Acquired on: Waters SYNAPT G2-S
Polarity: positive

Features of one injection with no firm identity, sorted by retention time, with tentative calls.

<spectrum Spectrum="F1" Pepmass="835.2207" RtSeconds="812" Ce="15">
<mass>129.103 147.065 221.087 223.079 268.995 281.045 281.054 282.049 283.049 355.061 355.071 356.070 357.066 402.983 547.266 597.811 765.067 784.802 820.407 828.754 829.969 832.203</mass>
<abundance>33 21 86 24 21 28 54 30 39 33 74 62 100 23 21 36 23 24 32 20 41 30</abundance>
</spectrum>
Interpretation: Small ions: 147.065 C6H11O4+. The spectrum may be mixed.

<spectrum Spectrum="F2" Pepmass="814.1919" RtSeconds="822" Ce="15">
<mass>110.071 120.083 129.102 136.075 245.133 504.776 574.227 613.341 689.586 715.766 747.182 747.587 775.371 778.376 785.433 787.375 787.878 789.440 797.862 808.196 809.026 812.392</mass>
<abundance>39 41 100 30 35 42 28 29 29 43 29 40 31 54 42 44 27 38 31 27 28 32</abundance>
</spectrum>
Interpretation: Small ions: 129.102 C6H13N2O+, 110.071 C5H8N3+. Commonly read as 110.071 (histidine immonium), though other structures fit. The spectrum may be mixed.

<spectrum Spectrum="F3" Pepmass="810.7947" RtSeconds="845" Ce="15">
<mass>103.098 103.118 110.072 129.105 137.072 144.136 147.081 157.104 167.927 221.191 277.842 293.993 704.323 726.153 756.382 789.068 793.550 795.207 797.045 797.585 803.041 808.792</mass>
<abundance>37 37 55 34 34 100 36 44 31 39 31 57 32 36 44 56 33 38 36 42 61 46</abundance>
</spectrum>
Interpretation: Small ions: 110.072 C5H8N3+. Commonly read as 110.072 (histidine immonium), though other structures fit. The spectrum may be mixed.

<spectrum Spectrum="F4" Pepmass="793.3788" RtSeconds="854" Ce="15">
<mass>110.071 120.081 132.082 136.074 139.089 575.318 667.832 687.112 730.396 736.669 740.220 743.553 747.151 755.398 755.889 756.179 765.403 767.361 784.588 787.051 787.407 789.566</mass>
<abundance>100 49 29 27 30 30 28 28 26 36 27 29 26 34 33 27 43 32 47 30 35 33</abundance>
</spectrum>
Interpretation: Small ions: 120.081 C8H10N+. Commonly read as 120.081 (phenylalanine immonium), though other structures fit. The spectrum may be mixed.

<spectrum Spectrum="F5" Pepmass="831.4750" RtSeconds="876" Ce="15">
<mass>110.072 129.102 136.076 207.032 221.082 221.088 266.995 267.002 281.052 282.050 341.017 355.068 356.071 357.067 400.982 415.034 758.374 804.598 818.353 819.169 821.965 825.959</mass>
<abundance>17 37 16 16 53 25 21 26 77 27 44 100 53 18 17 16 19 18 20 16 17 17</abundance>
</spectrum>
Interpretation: Small ions: 136.076 C8H10NO+, 129.102 C6H13N2O+. Commonly read as 136.076 (tyrosine immonium), though other structures fit. The spectrum may be mixed.

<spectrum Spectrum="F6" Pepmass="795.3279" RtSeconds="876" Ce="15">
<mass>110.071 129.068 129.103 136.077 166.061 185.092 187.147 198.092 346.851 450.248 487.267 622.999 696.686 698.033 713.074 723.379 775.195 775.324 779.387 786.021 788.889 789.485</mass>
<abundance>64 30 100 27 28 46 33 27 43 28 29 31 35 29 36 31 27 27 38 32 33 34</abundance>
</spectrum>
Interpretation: Small ions: 166.061 C7H8N3O2+, 110.071 C5H8N3+. Commonly read as 110.071 (histidine immonium), though other structures fit. The spectrum may be mixed.

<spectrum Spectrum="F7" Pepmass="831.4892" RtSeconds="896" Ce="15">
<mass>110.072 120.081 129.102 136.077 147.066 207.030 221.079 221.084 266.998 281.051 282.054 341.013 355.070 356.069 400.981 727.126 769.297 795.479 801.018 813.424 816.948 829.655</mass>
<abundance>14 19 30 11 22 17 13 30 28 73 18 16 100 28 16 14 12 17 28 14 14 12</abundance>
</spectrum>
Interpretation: Small ions: 129.102 C6H13N2O+, 120.081 C8H10N+, 110.072 C5H8N3+. Commonly read as 120.081 (phenylalanine immonium), though other structures fit. The spectrum may be mixed.

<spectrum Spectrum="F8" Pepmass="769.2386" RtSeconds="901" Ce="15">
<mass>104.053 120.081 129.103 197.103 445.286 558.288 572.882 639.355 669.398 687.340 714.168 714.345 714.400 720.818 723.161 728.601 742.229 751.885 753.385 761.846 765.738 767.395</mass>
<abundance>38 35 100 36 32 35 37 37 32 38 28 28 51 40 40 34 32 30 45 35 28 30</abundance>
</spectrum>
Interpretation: Neutral losses: HCN to 742.229. Small ions: 120.081 C8H10N+. Commonly read as 120.081 (phenylalanine immonium), though other structures fit. The spectrum may be mixed.

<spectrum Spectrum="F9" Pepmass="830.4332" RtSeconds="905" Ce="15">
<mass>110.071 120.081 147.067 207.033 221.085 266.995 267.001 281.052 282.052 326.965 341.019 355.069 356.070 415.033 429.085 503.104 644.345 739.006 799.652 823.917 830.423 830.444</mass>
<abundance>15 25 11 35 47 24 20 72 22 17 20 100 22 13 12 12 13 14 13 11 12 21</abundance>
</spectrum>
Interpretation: Small ions: 110.071 C5H8N3+. The spectrum may be mixed.

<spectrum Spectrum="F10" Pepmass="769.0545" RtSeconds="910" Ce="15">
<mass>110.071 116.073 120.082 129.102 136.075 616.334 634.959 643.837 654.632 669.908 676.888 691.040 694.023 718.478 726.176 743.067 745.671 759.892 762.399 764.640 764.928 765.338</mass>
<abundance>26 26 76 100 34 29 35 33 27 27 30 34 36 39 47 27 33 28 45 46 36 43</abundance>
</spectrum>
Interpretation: Neutral losses: C2H5NO2 to 694.023. Small ions: 136.075 C8H10NO+, 129.102 C6H13N2O+, 110.071 C5H8N3+. Commonly read as 136.075 (tyrosine immonium), 110.071 (histidine immonium), though other structures fit. The spectrum may be mixed.

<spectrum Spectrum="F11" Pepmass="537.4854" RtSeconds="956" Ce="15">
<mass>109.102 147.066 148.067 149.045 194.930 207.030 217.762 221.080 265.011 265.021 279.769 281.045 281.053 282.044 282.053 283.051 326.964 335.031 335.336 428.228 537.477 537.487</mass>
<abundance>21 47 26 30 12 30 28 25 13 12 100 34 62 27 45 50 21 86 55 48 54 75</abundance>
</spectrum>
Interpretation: Small ions: 149.045 C5H9O5+.

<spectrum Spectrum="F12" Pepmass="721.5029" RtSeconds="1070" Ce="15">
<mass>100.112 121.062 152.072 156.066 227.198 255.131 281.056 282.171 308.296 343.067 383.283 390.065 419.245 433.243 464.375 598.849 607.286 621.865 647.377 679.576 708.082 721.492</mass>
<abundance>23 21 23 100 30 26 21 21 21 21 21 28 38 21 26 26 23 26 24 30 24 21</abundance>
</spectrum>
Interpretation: Small ions: 156.066 C7H10NO3+, 100.112 C6H14N+.

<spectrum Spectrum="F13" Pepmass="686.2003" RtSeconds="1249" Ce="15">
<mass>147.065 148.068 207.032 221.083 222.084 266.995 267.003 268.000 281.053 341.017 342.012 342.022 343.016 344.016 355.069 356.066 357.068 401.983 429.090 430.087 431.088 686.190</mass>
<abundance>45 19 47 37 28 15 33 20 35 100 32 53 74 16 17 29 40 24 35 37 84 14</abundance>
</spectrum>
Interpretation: Small ions: 147.065 C6H11O4+.
